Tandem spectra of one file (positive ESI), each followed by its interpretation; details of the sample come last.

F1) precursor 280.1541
98.0601:58 <C5H8NO+>
111.0438:23 <C6H7O2+>
125.0597:19 <C7H9O2+>
138.1278:25 <C9H16N+>
153.0544:22 <C8H9O3+>
171.0650:22 <C8H11O4+>
192.1020:19 <C11H14NO2+ (loss of C4H8O2)>
216.1016:16 <C13H14NO2+ (loss of C2H8O2)>
218.1176:20 <C13H16NO2+ (loss of C2H6O2)>
220.1329:28 <C13H18NO2+ (loss of C2H4O2)>
221.0918:21
234.1105:38
235.1077:24
244.0964:20
248.0917:17
262.0683:35
262.1049:130
262.1449:58
262.1806:18
263.0970:52
263.1398:18
280.1545:1000 <C15H22NO4+ (precursor)>
Call: Ion formula probably C15H22NO4+. RT 2.0 min.

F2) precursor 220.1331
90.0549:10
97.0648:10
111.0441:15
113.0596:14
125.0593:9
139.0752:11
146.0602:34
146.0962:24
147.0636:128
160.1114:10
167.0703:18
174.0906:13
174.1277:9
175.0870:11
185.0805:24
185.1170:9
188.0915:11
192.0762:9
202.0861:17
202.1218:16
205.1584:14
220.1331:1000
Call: Likely formula C13H17NO2 ([M+H]+, ion C13H18NO2+). RT 2.1 min.

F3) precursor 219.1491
132.0441:35
132.0807:79 <C9H10N+ (loss of C4H9NO)>
146.0600:673 <C9H8NO+ (loss of C4H11N)>
160.0757:1000 <C10H10NO+ (loss of C3H9N)>
201.1025:35
219.1490:867 <C13H19N2O+ (precursor)>
Call: Likely formula C13H18N2O ([M+H]+, ion C13H19N2O+). Class: Indoles and derivatives. RT 1.9 min.

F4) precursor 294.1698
83.0493:14 <C5H7O+>
88.0757:13 <C4H10NO+>
95.0492:10 <C6H7O+>
101.0598:12 <C5H9O2+>
111.0442:11 <C6H7O2+>
152.0704:11 <C8H10NO2+>
167.0705:12 <C9H11O3+>
206.1172:10 <C12H16NO2+ (loss of C4H8O2)>
216.1024:10 <C13H14NO2+ (loss of C3H10O2)>
230.1180:10 <C14H16NO2+ (loss of C2H8O2)>
234.1133:12 <C13H16NO3+ (loss of C3H8O)>
235.1085:11
241.1072:11
248.0916:10
248.1280:16 <C14H18NO3+ (loss of C2H6O)>
249.1217:22
262.1282:12
276.0886:14
276.1221:32
276.1606:21
277.1190:40
294.1704:1000 <C16H24NO4+ (precursor)>
Call: Ion formula probably C16H24NO4+. RT 1.8 min.

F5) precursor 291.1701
205.0975:34
273.0871:44
273.1250:79
273.1597:1000 <C16H21N2O2+ (loss of H2O)>
291.1711:799 <C16H23N2O3+ (precursor)>
Call: [M+H]+ of C16H22N2O3; a weak lead is Procaterol, CCC(NC(C)C)C(O)c1ccc(O)c2nc(O)ccc12 or something close to it. RT 1.9 min.
Candidates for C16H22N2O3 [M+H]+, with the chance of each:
Procaterol, CCC(NC(C)C)C(O)c1ccc(O)c2nc(O)ccc12 0.38
CC1CC23NC4CCN2C(=O)CCC32C(CC(=O)C42)C1O (in silico) 0.03
something else 0.59

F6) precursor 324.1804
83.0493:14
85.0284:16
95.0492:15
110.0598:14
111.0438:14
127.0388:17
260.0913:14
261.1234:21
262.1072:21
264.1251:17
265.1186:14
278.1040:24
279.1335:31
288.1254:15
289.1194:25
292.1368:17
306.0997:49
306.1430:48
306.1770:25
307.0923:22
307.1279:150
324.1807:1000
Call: Ion formula probably C17H26NO5+. Another ion of the same compound would help confirm this. RT 1.9 min.

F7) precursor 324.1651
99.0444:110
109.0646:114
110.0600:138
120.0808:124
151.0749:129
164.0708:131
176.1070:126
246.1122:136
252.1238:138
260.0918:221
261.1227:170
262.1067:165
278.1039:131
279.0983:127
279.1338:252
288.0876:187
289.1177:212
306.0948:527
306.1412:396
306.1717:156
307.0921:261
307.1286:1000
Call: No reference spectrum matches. Formula: undetermined. Small ions: 120.0808 C8H10N+, 110.0600 C6H8NO+, 109.0646 C7H9O+, 99.0444 C5H7O2+. RT 1.8 min.

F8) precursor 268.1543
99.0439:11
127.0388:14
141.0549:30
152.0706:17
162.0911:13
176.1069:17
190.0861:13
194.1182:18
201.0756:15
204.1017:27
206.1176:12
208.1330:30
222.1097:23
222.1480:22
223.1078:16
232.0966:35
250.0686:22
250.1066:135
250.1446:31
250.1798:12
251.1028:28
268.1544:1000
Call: Ion formula C14H22NO4+; adduct and structure open. RT 1.8 min.

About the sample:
Source given for the study: Ocean Environmental Samples
Acquired on: Q Exactive
Sample: method: Q Exactive LC-MS
Study: 220420 PlumesBlooms EnvMetabOrbi
Keywords: Ocean
MassIVE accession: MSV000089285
